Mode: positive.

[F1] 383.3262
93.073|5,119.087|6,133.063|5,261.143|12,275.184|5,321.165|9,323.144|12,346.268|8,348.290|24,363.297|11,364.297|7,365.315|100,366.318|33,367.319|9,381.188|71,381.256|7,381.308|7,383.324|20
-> Precursor loses H2O to 365.315, H2O + NH3 to 348.290. Formula: undetermined. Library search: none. RT 4.7 min.

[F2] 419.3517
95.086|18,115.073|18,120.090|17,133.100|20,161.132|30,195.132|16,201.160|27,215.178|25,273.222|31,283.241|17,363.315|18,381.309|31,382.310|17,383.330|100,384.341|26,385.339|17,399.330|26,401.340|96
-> Ion formula C27H47O3+; adduct and structure open. RT 5.3 min.

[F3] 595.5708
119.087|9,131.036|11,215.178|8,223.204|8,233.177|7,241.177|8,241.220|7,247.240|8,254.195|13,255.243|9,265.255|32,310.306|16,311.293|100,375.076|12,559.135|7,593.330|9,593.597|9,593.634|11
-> Formula: undetermined. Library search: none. RT 10.5 min.

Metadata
Sample origin: Homo sapiens
Acquired on: maXis impact HD
Method: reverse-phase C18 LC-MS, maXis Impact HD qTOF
Extract: 90% ethanol-water
Material: stool (fecal swab)
Study: American Gut Phase 1 - Metabolomics
